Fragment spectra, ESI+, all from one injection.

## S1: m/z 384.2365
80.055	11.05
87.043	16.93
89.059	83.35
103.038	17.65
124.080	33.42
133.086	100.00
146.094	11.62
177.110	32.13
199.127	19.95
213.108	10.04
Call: Ion formula probably C20H34NO6+. A better scan would help confirm this. (p = 0.81). RT = 3.2 min

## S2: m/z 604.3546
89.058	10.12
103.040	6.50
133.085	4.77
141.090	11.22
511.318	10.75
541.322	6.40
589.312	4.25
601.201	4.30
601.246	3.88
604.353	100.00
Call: Ion formula probably C26H54NO14+. A better scan would help confirm this. RT = 3.4 min

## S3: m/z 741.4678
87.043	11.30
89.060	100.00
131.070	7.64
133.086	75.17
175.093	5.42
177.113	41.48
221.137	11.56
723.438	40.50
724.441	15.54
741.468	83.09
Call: Low-mass fragments fit 133.086 C6H13O3+, 131.070 C6H11O3+, 89.060 C4H9O2+. RT = 3.1 min

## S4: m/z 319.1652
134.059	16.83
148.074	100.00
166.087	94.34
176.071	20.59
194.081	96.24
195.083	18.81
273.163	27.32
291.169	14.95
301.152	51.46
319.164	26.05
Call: Likely formula C17H22N2O4 ([M+H]+, ion C17H23N2O4+). A better scan would help confirm this. (p = 0.79). RT = 3.3 min

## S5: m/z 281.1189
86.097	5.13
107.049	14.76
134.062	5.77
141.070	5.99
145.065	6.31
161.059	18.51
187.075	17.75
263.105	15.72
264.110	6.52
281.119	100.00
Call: Low-mass fragments fit 141.070 C11H9+, 107.049 C7H7O+, 86.097 C5H12N+. RT = 3.1 min

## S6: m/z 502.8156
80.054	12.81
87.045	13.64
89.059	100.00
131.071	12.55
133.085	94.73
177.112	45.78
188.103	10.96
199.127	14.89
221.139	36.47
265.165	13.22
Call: Low-mass fragments fit 133.085 C6H13O3+, 89.059 C4H9O2+. RT = 3.4 min

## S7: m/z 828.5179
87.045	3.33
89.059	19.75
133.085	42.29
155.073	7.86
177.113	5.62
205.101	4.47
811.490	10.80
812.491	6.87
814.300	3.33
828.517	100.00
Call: Tentatively OCCOCCOCCOCCOCCOCCOCCOCCOCCOCCOCCOCCOCCOCCOCCOCCOCCOCCO (C36H74O19, [M+NH4]+). A better scan would help confirm this. (p = 0.68). RT = 3.2 min.
Chance of each structure for C36H74O19 [M+NH4]+: OCCOCCOCCOCCOCCOCCOCCOCCOCCOCCOCCOCCOCCOCCOCCOCCOCCOCCO, p=68%; none of these, p=32%

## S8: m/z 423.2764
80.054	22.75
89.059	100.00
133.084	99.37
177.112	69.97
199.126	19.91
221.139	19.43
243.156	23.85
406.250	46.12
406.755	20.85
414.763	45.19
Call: Losses from the precursor: NH3 to 406.250. RT = 3.2 min

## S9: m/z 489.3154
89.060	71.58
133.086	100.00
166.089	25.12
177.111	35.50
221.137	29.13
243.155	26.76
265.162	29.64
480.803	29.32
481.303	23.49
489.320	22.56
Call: Low-mass fragments fit 133.086 C6H13O3+, 89.060 C4H9O2+. RT = 3.4 min

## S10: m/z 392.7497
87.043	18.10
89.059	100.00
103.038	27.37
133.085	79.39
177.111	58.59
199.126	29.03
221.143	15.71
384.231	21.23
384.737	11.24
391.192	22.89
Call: Low-mass fragments fit 133.085 C6H13O3+, 103.038 C4H7O3+, 89.059 C4H9O2+. RT = 3.2 min

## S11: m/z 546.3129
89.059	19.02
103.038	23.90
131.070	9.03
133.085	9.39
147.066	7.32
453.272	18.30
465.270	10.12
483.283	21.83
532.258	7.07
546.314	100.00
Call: Low-mass fragments fit 147.066 C7H7N4+, 133.085 C6H13O3+, 131.070 C6H11O3+, 103.038 C4H7O3+, 89.059 C4H9O2+. RT = 3.1 min

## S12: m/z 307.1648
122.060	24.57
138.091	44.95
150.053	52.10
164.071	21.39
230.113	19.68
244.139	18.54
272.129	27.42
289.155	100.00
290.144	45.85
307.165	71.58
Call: Likely formula C16H22N2O4 ([M+H]+, ion C16H23N2O4+). A better scan would help confirm this. (p = 0.81). RT = 3.3 min

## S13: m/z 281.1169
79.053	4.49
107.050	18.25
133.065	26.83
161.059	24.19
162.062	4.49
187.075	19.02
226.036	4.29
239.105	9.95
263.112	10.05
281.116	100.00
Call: Losses from the precursor: C2H2O to 239.105. RT = 3.1 min

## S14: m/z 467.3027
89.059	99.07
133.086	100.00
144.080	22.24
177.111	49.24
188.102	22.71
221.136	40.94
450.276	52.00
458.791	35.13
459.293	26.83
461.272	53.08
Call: Losses from the precursor: NH3 to 450.276. Low-mass fragments fit 144.080 C10H10N+, 133.086 C6H13O3+. RT = 3.3 min

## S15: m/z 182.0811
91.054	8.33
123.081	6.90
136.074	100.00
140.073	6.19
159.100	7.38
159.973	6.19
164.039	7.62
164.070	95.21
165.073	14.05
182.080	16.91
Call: Likely formula C9H11NO3 ([M+H]+, ion C9H12NO3+). RT = 3.0 min

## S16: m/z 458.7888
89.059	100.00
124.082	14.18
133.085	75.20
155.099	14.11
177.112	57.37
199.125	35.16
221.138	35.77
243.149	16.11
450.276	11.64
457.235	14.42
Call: Low-mass fragments fit 89.059 C4H9O2+. RT = 3.3 min

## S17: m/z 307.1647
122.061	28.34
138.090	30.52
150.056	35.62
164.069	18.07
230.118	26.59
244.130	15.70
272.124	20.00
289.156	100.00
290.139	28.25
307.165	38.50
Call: Ion formula C16H23N2O4+; adduct and structure open. A better scan would help confirm this. RT = 3.3 min

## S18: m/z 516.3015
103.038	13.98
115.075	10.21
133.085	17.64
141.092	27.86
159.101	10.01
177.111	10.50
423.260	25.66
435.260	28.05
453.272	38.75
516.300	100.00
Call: Ion formula probably C22H46NO12+. The call may need more than this one scan. RT = 3.3 min

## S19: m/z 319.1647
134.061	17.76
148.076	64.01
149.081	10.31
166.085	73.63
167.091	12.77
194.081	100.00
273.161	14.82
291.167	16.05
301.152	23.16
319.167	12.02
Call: Likely formula C17H22N2O4 ([M+H]+, ion C17H23N2O4+). A better scan would help confirm this. (p = 0.79). RT = 3.3 min

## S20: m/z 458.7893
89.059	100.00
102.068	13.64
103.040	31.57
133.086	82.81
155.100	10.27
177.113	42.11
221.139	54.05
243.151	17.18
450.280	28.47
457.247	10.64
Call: Low-mass fragments fit 133.086 C6H13O3+, 89.059 C4H9O2+. RT = 3.3 min

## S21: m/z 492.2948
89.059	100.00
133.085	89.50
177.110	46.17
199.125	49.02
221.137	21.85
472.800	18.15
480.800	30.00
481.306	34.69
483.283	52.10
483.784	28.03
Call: Low-mass fragments fit 89.059 C4H9O2+. RT = 3.4 min

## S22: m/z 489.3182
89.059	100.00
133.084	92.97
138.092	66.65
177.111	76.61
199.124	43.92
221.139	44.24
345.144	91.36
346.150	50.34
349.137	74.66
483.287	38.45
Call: No annotation. RT = 3.4 min

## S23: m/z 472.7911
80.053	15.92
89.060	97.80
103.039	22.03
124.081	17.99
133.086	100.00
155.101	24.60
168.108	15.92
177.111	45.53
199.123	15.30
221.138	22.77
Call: Low-mass fragments fit 133.086 C6H13O3+, 103.039 C4H7O3+, 89.060 C4H9O2+. RT = 3.4 min

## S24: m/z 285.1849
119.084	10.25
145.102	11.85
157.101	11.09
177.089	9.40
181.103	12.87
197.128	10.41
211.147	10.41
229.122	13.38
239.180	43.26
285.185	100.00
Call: Ion formula C19H25O2+; adduct and structure open. RT = 3.3 min

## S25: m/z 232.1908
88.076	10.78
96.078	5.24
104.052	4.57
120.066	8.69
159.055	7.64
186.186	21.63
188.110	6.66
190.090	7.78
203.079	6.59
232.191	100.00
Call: Likely formula C12H25NO3 ([M+H]+, ion C12H26NO3+). RT = 3.3 min

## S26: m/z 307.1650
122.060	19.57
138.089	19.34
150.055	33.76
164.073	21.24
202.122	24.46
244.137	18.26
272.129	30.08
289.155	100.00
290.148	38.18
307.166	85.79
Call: Losses from the precursor: H2O to 289.155, H2O + NH3 to 272.129. Low-mass fragments fit 122.060 C7H8NO+. RT = 3.3 min

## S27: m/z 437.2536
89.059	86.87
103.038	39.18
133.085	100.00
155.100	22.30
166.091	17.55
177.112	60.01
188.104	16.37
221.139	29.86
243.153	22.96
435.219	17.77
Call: Low-mass fragments fit 103.038 C4H7O3+, 89.059 C4H9O2+. RT = 3.3 min

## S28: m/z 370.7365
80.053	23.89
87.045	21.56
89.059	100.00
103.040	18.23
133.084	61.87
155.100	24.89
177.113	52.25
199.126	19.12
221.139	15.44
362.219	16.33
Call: Low-mass fragments fit 89.059 C4H9O2+. RT = 3.1 min

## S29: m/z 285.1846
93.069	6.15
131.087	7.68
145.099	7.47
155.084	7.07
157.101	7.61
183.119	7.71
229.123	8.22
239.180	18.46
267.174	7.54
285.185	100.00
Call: Ion formula probably C19H25O2+. A better scan would help confirm this. RT = 3.2 min

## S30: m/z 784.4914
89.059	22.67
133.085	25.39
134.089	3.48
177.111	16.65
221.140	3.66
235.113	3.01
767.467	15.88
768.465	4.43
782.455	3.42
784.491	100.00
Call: Ion formula probably C34H74NO18+. A better scan would help confirm this. RT = 3.2 min

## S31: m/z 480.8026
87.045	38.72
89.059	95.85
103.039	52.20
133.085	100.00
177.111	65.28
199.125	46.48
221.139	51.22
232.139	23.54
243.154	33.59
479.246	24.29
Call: Low-mass fragments fit 133.085 C6H13O3+, 103.039 C4H7O3+, 89.059 C4H9O2+, 87.045 C4H7O2+. RT = 3.4 min

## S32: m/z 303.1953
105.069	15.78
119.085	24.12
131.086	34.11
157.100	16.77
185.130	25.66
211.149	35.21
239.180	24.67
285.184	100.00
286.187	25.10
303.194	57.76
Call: Ion formula C19H27O3+; adduct and structure open. A better scan would help confirm this. (p = 0.98). RT = 3.2 min.
Chance of each structure for C19H26O3 [M+H]+: formestane, CC12CCC3C(CCC4=C(O)C(=O)CCC43C)C1CCC2=O, p=9%; CC12CCC3C(CC(=O)C45OC4CCCC35C)C1CCC2=O, p=4%; none of these, p=87%

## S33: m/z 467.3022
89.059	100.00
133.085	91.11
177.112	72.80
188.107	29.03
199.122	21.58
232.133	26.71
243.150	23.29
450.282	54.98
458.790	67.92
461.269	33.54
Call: Ion formula probably C26H43O7+. A better scan would help confirm this. RT = 3.3 min

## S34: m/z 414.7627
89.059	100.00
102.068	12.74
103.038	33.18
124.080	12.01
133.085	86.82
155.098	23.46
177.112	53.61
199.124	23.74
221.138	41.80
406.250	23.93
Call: Low-mass fragments fit 133.085 C6H13O3+, 103.038 C4H7O3+, 89.059 C4H9O2+. RT = 3.2 min

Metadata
Species: Homo sapiens
Acquired on: maXis
Study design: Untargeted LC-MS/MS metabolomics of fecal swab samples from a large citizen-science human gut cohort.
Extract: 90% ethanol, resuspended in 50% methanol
Material: feces
Title: AmericanGut3K dataset
